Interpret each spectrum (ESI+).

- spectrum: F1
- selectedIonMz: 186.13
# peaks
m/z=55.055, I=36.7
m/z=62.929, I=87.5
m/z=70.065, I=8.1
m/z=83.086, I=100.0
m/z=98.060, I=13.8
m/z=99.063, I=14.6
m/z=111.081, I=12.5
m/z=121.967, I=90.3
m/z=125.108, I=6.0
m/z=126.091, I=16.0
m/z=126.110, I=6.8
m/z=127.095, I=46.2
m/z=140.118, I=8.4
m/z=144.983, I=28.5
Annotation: Small ions: 83.086 C6H11+, 70.065 C4H8N+, 55.055 C4H7+. It comes off at 288 s.

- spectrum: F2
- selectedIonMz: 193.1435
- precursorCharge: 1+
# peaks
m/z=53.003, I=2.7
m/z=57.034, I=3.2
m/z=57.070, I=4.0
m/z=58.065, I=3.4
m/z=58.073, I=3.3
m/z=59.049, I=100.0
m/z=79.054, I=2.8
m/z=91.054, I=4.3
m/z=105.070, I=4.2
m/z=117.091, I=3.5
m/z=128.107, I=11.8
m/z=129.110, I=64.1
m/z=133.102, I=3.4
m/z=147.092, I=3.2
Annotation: Small ions: 128.107 C7H14NO+, 59.049 C3H7O+. It comes off at 276 s.

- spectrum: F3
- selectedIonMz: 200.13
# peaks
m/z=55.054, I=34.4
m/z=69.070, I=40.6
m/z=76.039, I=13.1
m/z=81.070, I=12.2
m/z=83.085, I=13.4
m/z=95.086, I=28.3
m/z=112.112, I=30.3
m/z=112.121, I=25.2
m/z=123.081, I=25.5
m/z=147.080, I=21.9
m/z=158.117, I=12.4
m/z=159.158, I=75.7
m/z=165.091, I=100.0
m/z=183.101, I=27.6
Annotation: Small ions: 123.081 C8H11O+, 95.086 C7H11+, 69.070 C5H9+, 55.054 C4H7+. It comes off at 260 s.

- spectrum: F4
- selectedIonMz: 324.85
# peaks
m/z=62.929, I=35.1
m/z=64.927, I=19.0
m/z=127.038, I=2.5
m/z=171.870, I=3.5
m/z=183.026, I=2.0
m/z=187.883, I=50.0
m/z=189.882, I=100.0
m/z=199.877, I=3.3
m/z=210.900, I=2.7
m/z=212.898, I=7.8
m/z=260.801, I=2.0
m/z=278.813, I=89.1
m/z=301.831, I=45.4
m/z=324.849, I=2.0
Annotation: Likely inorganic or metal-containing ion. Confidence 0.80. It comes off at 285 s.

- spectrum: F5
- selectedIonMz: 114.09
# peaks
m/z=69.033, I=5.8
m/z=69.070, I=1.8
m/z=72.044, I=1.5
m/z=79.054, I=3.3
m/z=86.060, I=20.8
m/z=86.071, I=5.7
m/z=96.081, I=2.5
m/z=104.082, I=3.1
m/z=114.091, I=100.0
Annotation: Small ions: 96.081 C6H10N+, 86.071 C3H8N3+, 86.060 C4H8NO+, 72.044 C3H6NO+, 69.070 C5H9+, 69.033 C4H5O+. It comes off at 272 s.

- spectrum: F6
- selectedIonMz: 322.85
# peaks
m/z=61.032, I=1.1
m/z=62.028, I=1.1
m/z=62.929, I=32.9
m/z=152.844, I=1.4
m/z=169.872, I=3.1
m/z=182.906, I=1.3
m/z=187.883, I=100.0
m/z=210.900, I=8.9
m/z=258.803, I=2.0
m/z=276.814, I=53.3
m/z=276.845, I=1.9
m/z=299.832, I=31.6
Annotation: Likely inorganic or metal-containing ion. Confidence 0.80. It comes off at 285 s.

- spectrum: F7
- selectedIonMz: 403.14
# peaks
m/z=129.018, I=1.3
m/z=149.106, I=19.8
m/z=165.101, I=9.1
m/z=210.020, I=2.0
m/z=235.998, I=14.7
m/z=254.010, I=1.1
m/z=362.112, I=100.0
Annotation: Not annotated. It comes off at 262 s.

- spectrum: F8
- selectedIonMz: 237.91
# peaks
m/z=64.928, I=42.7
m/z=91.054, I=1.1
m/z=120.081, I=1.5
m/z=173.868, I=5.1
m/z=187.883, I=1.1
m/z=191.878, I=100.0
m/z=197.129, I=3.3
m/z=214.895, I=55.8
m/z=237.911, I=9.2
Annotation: Likely inorganic or metal-containing ion. Confidence 0.80. It comes off at 268 s.

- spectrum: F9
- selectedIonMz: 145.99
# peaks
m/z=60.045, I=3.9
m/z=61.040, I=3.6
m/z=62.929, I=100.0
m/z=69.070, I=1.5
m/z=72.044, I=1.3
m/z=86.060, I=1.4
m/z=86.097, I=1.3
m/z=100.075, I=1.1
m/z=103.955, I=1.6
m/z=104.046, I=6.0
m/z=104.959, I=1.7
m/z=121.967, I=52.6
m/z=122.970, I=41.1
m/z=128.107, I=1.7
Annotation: Likely inorganic or metal-containing ion. Confidence 0.80. It comes off at 283 s.

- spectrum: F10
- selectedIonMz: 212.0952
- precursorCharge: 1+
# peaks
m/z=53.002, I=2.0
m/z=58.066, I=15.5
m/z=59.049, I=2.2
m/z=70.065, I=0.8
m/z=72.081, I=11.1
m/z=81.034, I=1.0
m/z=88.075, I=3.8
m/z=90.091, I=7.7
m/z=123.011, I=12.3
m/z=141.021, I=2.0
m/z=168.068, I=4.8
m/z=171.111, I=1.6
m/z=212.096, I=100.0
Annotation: Small ions: 90.091 C4H12NO+, 88.075 C4H10NO+, 72.081 C4H10N+, 70.065 C4H8N+, 59.049 C3H7O+, 58.066 C3H8N+. It comes off at 274 s.

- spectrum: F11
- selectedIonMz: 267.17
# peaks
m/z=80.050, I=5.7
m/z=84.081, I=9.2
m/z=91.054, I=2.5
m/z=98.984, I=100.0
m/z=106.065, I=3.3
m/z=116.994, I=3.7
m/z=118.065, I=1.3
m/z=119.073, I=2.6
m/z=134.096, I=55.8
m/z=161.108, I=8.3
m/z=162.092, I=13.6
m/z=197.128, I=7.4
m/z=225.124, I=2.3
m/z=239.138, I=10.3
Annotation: Small ions: 134.096 C9H12N+, 84.081 C5H10N+, 80.050 C5H6N+. It comes off at 271 s.

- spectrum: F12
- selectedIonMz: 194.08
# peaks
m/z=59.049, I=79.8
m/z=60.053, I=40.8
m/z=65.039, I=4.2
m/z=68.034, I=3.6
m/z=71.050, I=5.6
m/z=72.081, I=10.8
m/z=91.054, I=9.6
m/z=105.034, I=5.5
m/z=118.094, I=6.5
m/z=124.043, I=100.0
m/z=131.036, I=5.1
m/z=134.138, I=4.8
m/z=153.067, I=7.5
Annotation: Small ions: 91.054 C7H7+, 72.081 C4H10N+, 71.050 C4H7O+, 59.049 C3H7O+. It comes off at 262 s.

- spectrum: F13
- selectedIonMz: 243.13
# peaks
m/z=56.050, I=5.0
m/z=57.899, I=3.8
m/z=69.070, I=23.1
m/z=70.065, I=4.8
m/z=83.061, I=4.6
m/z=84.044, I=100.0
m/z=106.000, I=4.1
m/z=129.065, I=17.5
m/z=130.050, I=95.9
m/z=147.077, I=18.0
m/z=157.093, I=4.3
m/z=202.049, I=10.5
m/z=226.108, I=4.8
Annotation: Small ions: 147.077 C5H11N2O3+, 69.070 C5H9+, 56.050 C3H6N+. It comes off at 290 s.

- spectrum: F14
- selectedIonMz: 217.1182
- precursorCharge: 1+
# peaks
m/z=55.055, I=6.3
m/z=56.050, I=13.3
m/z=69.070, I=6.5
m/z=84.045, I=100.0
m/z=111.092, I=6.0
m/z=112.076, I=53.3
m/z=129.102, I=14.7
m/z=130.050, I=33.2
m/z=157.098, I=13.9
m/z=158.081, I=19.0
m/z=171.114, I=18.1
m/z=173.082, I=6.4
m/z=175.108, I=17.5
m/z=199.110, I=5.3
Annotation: Small ions: 158.081 C7H12NO3+, 130.050 C5H8NO3+, 112.076 C6H10NO+, 111.092 C6H11N2+, 84.045 C4H6NO+, 69.070 C5H9+, 56.050 C3H6N+, 55.055 C4H7+. It comes off at 288 s.

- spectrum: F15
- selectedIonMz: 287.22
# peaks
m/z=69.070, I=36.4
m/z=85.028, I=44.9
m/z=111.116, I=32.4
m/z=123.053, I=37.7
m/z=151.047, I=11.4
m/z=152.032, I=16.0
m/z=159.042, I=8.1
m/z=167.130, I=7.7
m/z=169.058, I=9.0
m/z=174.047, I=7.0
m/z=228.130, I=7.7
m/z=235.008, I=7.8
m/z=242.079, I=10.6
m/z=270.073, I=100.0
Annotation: Small ions: 111.116 C8H15+, 85.028 C4H5O2+, 69.070 C5H9+. It comes off at 282 s.

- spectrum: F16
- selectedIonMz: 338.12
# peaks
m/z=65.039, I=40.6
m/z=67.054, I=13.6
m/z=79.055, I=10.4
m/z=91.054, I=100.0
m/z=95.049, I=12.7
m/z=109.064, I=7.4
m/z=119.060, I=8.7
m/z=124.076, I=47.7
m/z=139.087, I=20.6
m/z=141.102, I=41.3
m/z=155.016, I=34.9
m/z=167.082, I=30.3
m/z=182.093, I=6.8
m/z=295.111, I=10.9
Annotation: Small ions: 124.076 C7H10NO+, 119.060 C7H7N2+, 109.064 C7H9O+, 95.049 C6H7O+, 91.054 C7H7+, 79.055 C6H7+, 67.054 C5H7+, 65.039 C5H5+. It comes off at 260 s.

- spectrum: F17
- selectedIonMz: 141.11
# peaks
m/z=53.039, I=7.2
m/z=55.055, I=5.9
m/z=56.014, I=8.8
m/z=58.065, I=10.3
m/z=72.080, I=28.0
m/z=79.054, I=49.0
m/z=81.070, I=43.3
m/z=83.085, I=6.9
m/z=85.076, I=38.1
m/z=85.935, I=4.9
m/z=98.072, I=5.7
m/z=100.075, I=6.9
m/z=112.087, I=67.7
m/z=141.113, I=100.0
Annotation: Small ions: 72.080 C4H10N+, 58.065 C3H8N+. It comes off at 286 s.

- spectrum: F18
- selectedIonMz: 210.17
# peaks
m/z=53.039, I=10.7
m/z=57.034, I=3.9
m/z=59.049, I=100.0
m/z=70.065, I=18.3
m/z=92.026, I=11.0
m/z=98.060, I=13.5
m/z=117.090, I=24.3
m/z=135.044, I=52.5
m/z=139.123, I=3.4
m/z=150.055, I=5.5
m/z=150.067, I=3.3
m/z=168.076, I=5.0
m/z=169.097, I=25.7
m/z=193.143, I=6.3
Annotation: Unknown. It comes off at 289 s.

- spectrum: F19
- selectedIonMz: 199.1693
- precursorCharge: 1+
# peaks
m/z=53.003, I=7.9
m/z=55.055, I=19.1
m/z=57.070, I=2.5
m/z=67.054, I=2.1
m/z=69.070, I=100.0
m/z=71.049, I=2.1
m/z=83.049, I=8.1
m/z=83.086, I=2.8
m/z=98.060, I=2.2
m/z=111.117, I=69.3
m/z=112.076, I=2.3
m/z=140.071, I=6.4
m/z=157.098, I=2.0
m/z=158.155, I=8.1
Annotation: Small ions: 111.117 C8H15+, 83.049 C5H7O+, 69.070 C5H9+, 55.055 C4H7+. It comes off at 287 s.

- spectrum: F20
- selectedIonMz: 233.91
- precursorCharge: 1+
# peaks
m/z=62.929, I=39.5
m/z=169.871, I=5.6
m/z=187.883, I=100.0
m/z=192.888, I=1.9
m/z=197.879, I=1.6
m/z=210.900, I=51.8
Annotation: Likely inorganic or metal-containing ion. Confidence 0.80. It comes off at 266 s.

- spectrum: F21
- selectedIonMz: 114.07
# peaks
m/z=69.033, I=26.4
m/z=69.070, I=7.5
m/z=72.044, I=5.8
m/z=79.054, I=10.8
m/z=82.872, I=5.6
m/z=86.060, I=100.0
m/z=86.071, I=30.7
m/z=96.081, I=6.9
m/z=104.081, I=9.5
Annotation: Unassigned. It comes off at 266 s.

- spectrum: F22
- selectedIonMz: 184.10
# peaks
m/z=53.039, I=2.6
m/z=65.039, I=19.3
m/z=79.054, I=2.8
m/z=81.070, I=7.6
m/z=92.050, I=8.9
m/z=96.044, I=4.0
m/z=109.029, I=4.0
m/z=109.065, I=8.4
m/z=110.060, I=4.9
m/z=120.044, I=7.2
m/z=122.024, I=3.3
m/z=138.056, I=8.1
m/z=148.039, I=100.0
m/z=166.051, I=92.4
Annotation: Unknown. It comes off at 289 s.

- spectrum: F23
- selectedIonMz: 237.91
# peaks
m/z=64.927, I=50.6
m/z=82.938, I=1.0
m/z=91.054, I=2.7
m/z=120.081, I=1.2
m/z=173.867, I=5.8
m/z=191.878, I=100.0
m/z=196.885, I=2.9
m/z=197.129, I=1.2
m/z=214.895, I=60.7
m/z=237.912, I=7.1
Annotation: Likely inorganic or metal-containing ion. Confidence 0.80. It comes off at 284 s.

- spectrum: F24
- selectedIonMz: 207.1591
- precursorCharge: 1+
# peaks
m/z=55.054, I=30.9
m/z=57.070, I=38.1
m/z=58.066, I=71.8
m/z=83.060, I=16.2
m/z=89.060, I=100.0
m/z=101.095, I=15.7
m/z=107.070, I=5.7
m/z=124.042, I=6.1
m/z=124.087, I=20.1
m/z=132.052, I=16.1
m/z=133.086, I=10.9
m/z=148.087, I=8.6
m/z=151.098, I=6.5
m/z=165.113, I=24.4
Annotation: Small ions: 151.098 C7H11N4+, 148.087 C8H10N3+, 133.086 C6H13O3+, 124.087 C6H10N3+, 107.070 C4H11O3+, 89.060 C4H9O2+, 83.060 C4H7N2+, 58.066 C3H8N+, 57.070 C4H9+. It comes off at 286 s.

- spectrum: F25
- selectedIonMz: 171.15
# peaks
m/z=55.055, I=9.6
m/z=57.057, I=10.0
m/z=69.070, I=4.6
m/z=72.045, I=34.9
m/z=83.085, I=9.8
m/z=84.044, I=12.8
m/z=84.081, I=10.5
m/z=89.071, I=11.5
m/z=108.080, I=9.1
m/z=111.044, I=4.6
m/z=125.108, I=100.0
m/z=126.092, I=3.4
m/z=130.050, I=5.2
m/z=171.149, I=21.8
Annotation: Small ions: 125.108 C7H13N2+, 89.071 C3H9N2O+, 84.081 C5H10N+, 84.044 C4H6NO+, 83.085 C6H11+, 72.045 C3H6NO+, 55.055 C4H7+. It comes off at 261 s.

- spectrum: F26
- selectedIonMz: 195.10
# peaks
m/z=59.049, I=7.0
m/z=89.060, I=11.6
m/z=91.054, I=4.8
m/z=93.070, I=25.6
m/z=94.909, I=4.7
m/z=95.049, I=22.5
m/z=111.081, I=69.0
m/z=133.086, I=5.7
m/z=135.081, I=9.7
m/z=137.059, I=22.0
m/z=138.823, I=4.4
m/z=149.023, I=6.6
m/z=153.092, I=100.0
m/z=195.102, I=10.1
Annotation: Small ions: 153.092 C9H13O2+, 133.086 C6H13O3+, 111.081 C7H11O+, 95.049 C6H7O+, 93.070 C7H9+, 89.060 C4H9O2+, 59.049 C3H7O+. It comes off at 265 s.

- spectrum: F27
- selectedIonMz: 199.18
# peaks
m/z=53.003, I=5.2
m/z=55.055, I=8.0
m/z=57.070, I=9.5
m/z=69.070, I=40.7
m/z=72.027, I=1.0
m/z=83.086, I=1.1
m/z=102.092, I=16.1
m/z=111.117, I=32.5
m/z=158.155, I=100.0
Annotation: Small ions: 158.155 C9H20NO+, 111.117 C8H15+, 102.092 C5H12NO+, 69.070 C5H9+, 57.070 C4H9+, 55.055 C4H7+. It comes off at 262 s.

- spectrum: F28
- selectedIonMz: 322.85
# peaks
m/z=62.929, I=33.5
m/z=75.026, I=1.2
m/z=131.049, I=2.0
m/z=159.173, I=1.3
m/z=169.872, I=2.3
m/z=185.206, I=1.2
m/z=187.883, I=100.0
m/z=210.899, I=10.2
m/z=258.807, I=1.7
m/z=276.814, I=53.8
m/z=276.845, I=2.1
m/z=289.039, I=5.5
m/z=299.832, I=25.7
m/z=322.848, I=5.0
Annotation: Likely inorganic or metal-containing ion. Confidence 0.80. It comes off at 269 s.

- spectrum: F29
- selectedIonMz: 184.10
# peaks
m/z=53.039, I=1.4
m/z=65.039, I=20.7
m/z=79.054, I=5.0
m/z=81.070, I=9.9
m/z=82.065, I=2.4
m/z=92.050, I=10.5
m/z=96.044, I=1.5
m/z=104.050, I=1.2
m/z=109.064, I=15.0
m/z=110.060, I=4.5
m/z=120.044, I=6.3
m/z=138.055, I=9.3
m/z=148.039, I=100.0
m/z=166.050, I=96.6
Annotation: Unassigned. It comes off at 273 s.

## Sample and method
Sample origin: Homo sapiens
Acquired on: Q Exactive
Sample: material: urine; extract: chloroform/methanol/water (1:3:1); method: pHILIC, Q Exactive, positive mode MS/MS; smoking: NonSmoker; clinical group: resistant hypertension patients
Title: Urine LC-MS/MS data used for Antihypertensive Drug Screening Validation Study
